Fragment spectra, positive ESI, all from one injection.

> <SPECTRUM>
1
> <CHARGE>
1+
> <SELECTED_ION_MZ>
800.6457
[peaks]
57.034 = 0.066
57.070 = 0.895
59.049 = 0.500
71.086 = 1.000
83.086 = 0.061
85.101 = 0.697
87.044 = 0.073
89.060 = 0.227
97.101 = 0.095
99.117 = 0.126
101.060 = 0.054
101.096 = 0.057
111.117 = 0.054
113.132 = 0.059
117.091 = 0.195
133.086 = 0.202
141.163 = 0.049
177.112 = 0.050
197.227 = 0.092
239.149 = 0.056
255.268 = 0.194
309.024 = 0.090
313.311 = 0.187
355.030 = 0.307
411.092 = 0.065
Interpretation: C42H90NO12+; most likely C42H86O12 as [M+NH4]+. No structure assigned. Estimated probability 0.90. Observed at 582 s.
Annotated peaks: 57.034 = C3H5O+; 57.070 = C4H9+; 59.049 = C3H7O+; 71.086 = C5H11+; 83.086 = C6H11+; 85.101 = C6H13+; 87.044 = C4H7O2+; 97.101 = C7H13+; 99.117 = C7H15+; 101.060 = C5H9O2+; 101.096 = C6H13O+; 111.117 = C8H15+; 113.132 = C8H17+; 117.091 = C6H13O2+; 141.163 = C10H21+; 197.227 = C14H29+; 239.149 = C10H23O6+; 255.268 = C17H35O+; 313.311 = C20H41O2+

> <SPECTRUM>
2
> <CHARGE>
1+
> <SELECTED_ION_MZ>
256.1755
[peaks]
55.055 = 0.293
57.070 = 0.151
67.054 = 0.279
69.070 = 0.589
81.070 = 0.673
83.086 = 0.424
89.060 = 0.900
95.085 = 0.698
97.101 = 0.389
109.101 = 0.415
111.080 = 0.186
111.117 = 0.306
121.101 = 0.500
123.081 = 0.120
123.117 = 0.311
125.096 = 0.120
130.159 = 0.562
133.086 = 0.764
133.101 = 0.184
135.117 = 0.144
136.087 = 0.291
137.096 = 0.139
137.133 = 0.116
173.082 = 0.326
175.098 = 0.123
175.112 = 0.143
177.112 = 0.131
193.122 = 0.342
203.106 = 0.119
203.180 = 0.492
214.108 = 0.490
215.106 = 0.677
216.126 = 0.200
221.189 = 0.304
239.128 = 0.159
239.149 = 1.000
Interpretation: Ion formula probably C10H26NO6+. This ion alone may not settle the call. Estimated probability 0.90. Observed at 610 s.
Annotated peaks: 55.055 = C4H7+; 57.070 = C4H9+; 67.054 = C5H7+; 69.070 = C5H9+; 81.070 = C6H9+; 83.086 = C6H11+; 89.060 = C4H9O2+; 95.085 = C7H11+; 97.101 = C7H13+; 109.101 = C8H13+; 111.080 = C7H11O+; 111.117 = C8H15+; 121.101 = C9H13+; 123.081 = C8H11O+; 123.117 = C9H15+; 125.096 = C8H13O+; 133.086 = C6H13O3+; 137.096 = C9H13O+; 177.112 = C8H17O4+; 239.149 = C10H23O6+

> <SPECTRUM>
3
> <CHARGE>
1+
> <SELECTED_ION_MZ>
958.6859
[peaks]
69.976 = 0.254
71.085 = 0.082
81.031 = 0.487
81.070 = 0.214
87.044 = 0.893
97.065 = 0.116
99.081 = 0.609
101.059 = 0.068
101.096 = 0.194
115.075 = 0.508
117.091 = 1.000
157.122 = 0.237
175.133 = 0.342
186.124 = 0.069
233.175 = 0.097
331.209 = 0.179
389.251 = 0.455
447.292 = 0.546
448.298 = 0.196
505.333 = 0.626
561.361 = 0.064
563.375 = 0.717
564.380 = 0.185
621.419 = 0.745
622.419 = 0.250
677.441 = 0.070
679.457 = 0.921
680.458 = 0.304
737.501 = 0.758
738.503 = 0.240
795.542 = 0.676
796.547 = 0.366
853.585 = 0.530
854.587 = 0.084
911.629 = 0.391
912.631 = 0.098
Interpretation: Fragments with one fitting formula: 157.122 C9H17O2+, 117.091 C6H13O2+, 115.075 C6H11O2+, 101.096 C6H13O+, 101.059 C5H9O2+, 99.081 C6H11O+, 97.065 C6H9O+, 87.044 C4H7O2+, 81.070 C6H9+, 71.085 C5H11+. Observed at 657 s.

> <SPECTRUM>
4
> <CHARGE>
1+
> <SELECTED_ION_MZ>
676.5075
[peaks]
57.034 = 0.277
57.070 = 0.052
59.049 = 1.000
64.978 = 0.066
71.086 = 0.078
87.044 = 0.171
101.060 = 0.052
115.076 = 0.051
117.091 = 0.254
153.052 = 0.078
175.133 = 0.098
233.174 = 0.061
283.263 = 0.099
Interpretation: Fragments with one fitting formula: 117.091 C6H13O2+, 115.076 C6H11O2+, 101.060 C5H9O2+, 87.044 C4H7O2+, 71.086 C5H11+, 59.049 C3H7O+, 57.070 C4H9+, 57.034 C3H5O+. Observed at 711 s.

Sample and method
Source given for the study: built environment
MS platform: Q Exactive
Study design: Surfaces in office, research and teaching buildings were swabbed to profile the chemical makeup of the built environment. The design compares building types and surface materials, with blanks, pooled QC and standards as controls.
Setting: office building
Extract: 50% ethanol
Method: C18 positive ESI Q Exactive Plus
Material: metal surface swab
Surface location: building_door_handle
Title: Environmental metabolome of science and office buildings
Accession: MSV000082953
